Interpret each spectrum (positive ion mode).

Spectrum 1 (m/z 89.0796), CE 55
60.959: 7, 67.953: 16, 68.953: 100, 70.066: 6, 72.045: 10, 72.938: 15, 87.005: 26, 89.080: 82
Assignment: Unassigned. The spectrum may be mixed. Elutes at 19.6 min.

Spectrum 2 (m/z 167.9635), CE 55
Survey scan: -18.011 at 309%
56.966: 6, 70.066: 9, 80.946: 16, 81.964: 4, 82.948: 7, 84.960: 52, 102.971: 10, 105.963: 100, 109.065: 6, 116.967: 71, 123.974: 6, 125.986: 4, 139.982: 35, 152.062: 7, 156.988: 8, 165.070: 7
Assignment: Likely inorganic or metal-containing ion. Elutes at 19.6 min.

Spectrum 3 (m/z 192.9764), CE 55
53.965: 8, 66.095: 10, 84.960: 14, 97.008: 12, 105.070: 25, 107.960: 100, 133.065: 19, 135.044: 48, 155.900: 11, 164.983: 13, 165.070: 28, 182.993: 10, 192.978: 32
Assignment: Precursor loses CO to 164.983. Elutes at 19.6 min.

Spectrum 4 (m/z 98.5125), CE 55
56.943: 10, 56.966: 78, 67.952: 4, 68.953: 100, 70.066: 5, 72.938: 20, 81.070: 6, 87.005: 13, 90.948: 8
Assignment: Unknown. Elutes at 19.6 min.

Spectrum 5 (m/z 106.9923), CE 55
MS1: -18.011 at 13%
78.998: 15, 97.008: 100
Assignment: Likely aluminium adduct ion: AlCH4O4+. Elutes at 19.6 min.

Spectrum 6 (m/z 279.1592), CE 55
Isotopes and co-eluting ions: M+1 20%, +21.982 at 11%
57.071: 6 <C4H9+>, 84.960: 12, 121.029: 8 <C7H5O2+>, 149.023: 100 <C8H5O3+>, 150.027: 4
Assignment: Likely formula C16H22O4 ([M+H]+, ion C16H23O4+). Elutes at 19.6 min.
Structure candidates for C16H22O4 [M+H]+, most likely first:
  Dibutyl phthalate, CCCCOC(=O)c1ccccc1C(=O)OCCCC: 30%
  Diisobutyl phthalate, CC(C)COC(=O)c1ccccc1C(=O)OCC(C)C: 9%
  something else: 61%

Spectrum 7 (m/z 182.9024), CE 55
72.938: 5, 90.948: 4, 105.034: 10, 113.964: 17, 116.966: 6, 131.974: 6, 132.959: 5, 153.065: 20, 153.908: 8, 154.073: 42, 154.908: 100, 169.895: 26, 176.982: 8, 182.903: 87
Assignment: Likely inorganic or metal-containing ion. Elutes at 19.6 min.

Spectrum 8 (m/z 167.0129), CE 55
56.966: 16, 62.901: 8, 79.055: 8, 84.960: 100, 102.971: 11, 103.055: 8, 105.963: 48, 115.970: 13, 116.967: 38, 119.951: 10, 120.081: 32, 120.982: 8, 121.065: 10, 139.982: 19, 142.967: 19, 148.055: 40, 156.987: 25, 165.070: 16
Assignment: Likely inorganic or metal-containing ion. Elutes at 19.6 min.

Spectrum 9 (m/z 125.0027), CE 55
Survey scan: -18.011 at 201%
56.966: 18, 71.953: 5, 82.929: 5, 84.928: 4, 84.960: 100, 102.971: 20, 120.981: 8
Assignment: Likely inorganic or metal-containing ion. Elutes at 19.6 min.

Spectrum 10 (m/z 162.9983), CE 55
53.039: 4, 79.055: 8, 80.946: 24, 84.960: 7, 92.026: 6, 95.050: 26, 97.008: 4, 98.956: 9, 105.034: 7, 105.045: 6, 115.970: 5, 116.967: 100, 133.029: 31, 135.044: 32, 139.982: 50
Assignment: No annotation. The spectrum may be mixed. Elutes at 19.6 min.

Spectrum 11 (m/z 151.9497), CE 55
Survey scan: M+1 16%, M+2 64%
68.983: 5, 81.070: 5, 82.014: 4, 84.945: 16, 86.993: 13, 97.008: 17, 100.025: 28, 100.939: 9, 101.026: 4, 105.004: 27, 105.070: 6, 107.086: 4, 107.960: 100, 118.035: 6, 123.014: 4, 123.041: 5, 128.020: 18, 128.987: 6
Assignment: Precursor loses CO2 to 107.960. Elutes at 19.6 min.

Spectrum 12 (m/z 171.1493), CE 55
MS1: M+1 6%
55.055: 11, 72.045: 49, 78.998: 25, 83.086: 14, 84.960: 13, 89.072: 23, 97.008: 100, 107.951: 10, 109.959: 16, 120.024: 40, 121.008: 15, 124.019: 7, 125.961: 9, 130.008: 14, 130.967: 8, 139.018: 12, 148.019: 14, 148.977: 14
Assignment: Likely formula C9H18N2O ([M+H]+, ion C9H19N2O+). Much of the strong signal is not assigned to this ion. Elutes at 19.6 min.

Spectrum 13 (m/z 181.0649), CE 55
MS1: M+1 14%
152.062: 42 <C12H8+•>, 153.070: 91 <C12H9+ (CO lost)>, 154.073: 4, 156.974: 4, 174.985: 48, 175.985: 5, 179.081: 12, 181.065: 100 <C13H9O+ (precursor)>
Assignment: Likely formula C13H8O ([M+H]+, ion C13H9O+). Elutes at 19.6 min.
Structure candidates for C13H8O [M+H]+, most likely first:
  Fluorenone, O=C1c2ccccc2-c2ccccc21: 40%
  Phenalen-1-one, O=C1C=Cc2cccc3cccc1c23: 6%
  something else: 54%

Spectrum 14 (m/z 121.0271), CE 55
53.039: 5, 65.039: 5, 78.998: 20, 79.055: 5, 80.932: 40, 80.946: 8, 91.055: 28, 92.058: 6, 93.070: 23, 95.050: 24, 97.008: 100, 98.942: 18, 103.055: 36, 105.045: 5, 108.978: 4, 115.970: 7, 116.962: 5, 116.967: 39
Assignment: Not annotated. The spectrum may be mixed. Elutes at 19.6 min.

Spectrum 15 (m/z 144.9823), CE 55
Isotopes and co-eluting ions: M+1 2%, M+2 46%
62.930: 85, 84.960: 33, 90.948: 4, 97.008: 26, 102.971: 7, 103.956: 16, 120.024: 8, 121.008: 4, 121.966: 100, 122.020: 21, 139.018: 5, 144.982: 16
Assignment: Likely inorganic or metal-containing ion. Elutes at 19.6 min.

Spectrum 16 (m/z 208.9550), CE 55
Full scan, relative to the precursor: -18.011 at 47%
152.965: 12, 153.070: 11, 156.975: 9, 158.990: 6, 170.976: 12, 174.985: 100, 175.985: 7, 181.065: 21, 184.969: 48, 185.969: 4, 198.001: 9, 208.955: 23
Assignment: Likely inorganic or metal-containing ion. Elutes at 19.6 min.

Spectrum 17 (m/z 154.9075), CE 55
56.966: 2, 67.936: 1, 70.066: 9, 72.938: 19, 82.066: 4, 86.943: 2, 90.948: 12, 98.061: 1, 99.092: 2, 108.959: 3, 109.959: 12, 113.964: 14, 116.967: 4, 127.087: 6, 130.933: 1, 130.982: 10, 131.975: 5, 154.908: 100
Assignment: Likely inorganic or metal-containing ion. The spectrum may be mixed. Elutes at 19.6 min.

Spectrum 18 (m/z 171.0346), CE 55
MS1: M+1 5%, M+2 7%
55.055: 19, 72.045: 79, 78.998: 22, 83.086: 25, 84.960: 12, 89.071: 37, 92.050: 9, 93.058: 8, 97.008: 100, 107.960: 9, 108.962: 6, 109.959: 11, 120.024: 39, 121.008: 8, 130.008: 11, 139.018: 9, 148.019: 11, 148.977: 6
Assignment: Fragments with one fitting formula: 92.050 C6H6N+. Elutes at 19.6 min.

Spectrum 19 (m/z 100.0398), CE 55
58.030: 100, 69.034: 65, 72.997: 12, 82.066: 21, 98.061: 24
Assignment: Tentative composition C4H6NO2+. The spectrum may be mixed. Elutes at 19.6 min.

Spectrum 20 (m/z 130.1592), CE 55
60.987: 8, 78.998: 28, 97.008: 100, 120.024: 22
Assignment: Tentative composition C8H20N+. Much of the strong signal is not assigned to this ion. The spectrum may be mixed. Elutes at 19.7 min.

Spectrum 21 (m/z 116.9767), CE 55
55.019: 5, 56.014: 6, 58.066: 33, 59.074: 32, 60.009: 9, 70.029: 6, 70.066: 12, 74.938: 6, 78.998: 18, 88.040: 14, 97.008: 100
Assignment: No annotation. Elutes at 19.7 min.

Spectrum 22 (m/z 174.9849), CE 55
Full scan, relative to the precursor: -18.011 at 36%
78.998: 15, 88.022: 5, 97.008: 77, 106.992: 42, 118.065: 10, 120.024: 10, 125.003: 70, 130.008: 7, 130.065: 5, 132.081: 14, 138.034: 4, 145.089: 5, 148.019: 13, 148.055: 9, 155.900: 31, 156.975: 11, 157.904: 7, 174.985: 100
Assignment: Precursor loses H2O to 156.975. Elutes at 19.7 min.

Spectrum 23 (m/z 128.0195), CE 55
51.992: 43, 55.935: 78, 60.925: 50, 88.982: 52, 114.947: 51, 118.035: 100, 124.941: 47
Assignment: Likely inorganic or metal-containing ion. The spectrum may be mixed. Elutes at 19.7 min.

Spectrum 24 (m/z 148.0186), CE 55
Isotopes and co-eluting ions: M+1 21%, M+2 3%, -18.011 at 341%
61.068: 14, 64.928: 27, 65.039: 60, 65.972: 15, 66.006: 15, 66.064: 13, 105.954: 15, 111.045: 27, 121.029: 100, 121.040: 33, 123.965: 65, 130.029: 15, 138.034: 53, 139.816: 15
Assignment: Fragments with one fitting formula: 65.039 C5H5+. Elutes at 19.7 min.

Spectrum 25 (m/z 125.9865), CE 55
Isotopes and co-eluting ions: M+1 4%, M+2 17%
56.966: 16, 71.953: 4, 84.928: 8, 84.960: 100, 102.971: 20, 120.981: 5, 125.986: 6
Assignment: Likely calcium adduct ion: CaC3H4NO2+. Elutes at 19.7 min.

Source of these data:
Species: Bacteroides thetaiotaomicron
MS platform: Thermo Q-Exactive HF
Time: 24 h
Strain: ATCC 29148
Treatment: 13C-labelled inulin tracer
Method: Fmoc-derivatization-LC-HRMS
Material: microbial cells
Study: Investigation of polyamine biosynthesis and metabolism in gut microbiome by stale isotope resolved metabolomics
